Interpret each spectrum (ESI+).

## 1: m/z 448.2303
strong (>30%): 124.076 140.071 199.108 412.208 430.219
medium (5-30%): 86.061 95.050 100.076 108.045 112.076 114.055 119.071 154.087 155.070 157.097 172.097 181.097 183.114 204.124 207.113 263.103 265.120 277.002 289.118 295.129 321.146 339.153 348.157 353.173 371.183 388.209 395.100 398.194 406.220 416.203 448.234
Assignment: Mass differences fit C2H4O2 to 388.209. Small ions: 119.071 C5H11O3+, 114.055 C5H8NO2+, 112.076 C6H10NO+, 108.045 C6H6NO+, 100.076 C5H10NO+, 95.050 C6H7O+, 86.061 C4H8NO+. Tentative formulas, best first: C19H34N3O9+ 0.25. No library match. tR 2.6 min.

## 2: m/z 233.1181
strong (>30%): 111.045 [C6H7O2+] 115.076 [C6H11O2+] 129.055 [C6H9O3+] 143.071 [C7H11O3+ loss of C7H6] 145.101 [C11H13+ loss of C3H4O3] 159.117 [C12H15+ loss of C2H2O3] 173.096 [C12H13O+ loss of C2H4O2] 233.117 [C14H17O3+ precursor]
medium (5-30%): 83.050 [C5H7O+] 95.086 [C7H11+] 97.065 [C6H9O+] 101.060 [C5H9O2+] 105.070 [C8H9+] 107.086 [C8H11+] 117.070 [C9H9+] 119.086 [C9H11+] 131.086 [C10H11+] 145.066 [C10H9O+ loss of C4H8O2] 159.081 [C11H11O+ loss of C3H6O2] 161.081 173.059 173.071 173.133 175.112 [C12H15O+ loss of C2H2O2] 177.091 [C11H13O2+ loss of C3H4O] 187.076 [C12H11O2+ loss of C2H6O] 187.112 [C13H15O+ loss of CH2O2] 187.148 191.107 [C12H15O2+ loss of C2H2O] 201.113 205.087 [C12H13O3+ loss of C2H4] 205.123 [C13H17O2+ loss of CO] 215.071 215.108 [C14H15O2+ loss of H2O] 215.145 219.077
Assignment: Best ion formula, uncertain: C14H17O3+. Possibly formed in the source. Estimated probability 0.87. tR 3.9 min.

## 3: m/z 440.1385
strong (>30%): 103.040 [C4H7O3+] 163.060 [C6H11O5+]
medium (5-30%): 113.024 [C5H5O3+] 131.034 [C5H7O4+] 387.184 405.146 405.201
weak (<5%): 109.065 147.080 149.045 175.076 239.108 247.044 257.081 257.118 261.060 293.087 [C11H17O9+] 299.128 313.144 317.139 327.123 327.160 331.118 341.176 345.134 345.171 359.149 359.187 363.145 369.169 373.129 373.167 377.160 387.138 391.139 423.164
Assignment: Likely formula C16H22O13 ([M+NH4]+, ion C16H26NO13+). Estimated probability 0.87. tR 4.0 min.

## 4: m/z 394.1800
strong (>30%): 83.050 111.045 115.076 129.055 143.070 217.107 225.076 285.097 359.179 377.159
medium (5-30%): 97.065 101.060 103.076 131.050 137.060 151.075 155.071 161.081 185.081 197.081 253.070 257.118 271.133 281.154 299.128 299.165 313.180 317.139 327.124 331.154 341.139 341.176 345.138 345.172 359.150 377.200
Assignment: Small ions: 155.071 C8H11O3+, 129.055 C6H9O3+, 115.076 C6H11O2+, 111.045 C6H7O2+, 103.076 C5H11O2+, 101.060 C5H9O2+, 97.065 C6H9O+, 83.050 C5H7O+. Tentative formulas, best first: C19H28N3O4S+ 0.10. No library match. tR 4.4 min.

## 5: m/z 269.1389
strong (>30%): 121.102 [C9H13+] 149.096 [C10H13O+] 177.091 [C11H13O2+ loss of C3H8O3] 209.117 [C12H17O3+ loss of C2H4O2] 237.055
medium (5-30%): 81.071 [C6H9+] 93.071 [C7H9+] 95.086 [C7H11+] 107.086 [C8H11+] 109.102 [C8H13+] 131.086 [C10H11+] 133.101 [C10H13+] 135.081 [C9H11O+] 135.117 [C10H15+] 153.092 [C9H13O2+] 163.076 [C10H11O2+] 181.122 [C11H17O2+ loss of C3H4O3] 191.107 [C12H15O2+ loss of C2H6O3] 191.144 [C13H19O+ loss of CH2O4] 195.102 [C11H15O3+ loss of C3H6O2] 209.153 219.139 237.110 237.149
weak (<5%): 83.086 [C6H11+] 121.065 [C8H9O+] 125.060 145.102 [C11H13+] 159.117 [C12H15+] 163.148 [C12H19+] 167.107 [C10H15O2+] 173.132 177.127 [C12H17O+ loss of C2H4O4] 233.154 251.143 251.201
Assignment: Composition C14H21O5+; not identified further. Estimated probability 1.00. tR 5.3 min.

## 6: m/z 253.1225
strong (>30%): 175.076 [C11H11O2+ loss of C6H6] 235.112 [C17H15O+ loss of H2O] 253.123 [C17H17O2+ precursor]
medium (5-30%): 81.071 [C6H9+] 85.066 [C5H9O+] 91.055 [C7H7+] 93.071 [C7H9+] 95.086 [C7H11+] 105.034 [C7H5O+] 105.071 [C8H9+] 107.086 [C8H11+] 109.102 119.086 [C9H11+] 121.102 [C9H13+] 123.081 [C8H11O+] 133.101 [C10H13+] 135.118 137.096 [C9H13O+] 147.118 149.133 151.113 161.133 175.112 175.149 179.107 185.133 193.160 203.143 203.181 207.081 [C15H11O+ loss of C2H6O] 209.155 220.089 221.119 221.154 235.171 235.207
Assignment: Likely formula C17H16O2 ([M+H]+, ion C17H17O2+). A better scan would help confirm this. Estimated probability 0.87. tR 5.5 min.

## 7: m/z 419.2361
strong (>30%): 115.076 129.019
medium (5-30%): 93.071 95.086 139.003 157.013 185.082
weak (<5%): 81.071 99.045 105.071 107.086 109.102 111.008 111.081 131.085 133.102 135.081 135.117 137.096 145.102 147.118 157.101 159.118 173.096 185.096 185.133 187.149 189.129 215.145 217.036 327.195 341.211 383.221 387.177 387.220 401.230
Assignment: Small ions: 115.076 C6H11O2+, 95.086 C7H11+, 93.071 C7H9+. No confident formula. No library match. tR 5.6 min.

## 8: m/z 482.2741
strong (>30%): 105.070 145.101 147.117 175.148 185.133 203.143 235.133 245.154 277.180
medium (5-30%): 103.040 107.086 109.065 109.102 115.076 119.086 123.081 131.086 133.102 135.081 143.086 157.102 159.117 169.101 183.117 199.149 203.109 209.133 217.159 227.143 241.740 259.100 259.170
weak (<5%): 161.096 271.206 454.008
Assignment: Tentative formulas, best first: C25H40NO8+ 0.71. If C25H40NO8+: fragment formulas: 277.180 C17H25O3+, 271.206 C19H27O+, 259.170 C17H23O2+, 245.154 C16H21O2+, 235.133 C14H19O3+, 227.143 C16H19O+, 217.159 C15H21O+, 209.133 C16H17+, 203.143 C14H19O+, 199.149 C15H19+, 185.133 C14H17+, 183.117 C14H15+, 175.148 C13H19+, 169.101 C13H13+, 161.096 C11H13O+, 159.117 C12H15+, 157.102 C12H13+, 147.117 C11H15+, 145.101 C11H13+, 143.086 C11H11+, 135.081 C9H11O+, 133.102 C10H13+, 131.086 C10H11+, 123.081 C8H11O+, 119.086 C9H11+, 115.076 C6H11O2+, 109.102 C8H13+, 109.065 C7H9O+, 107.086 C8H11+, 105.070 C8H9+, 103.040 C4H7O3+. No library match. tR 5.9 min.

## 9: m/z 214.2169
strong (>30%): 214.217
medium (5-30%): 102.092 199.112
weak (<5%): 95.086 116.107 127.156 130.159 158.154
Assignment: Likely formula C13H27NO ([M+H]+, ion C13H28NO+). tR 6.1 min.

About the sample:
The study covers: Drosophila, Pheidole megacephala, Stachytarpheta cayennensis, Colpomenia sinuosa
Acquired on: Q Exactive
Preparation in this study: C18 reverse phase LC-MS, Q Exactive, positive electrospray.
Extract: methanol (100%)
Latitude and longitude as deposited: 21.62 N, 158.01 W
Method: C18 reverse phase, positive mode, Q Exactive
Material: seawater dissolved organic matter
Dataset: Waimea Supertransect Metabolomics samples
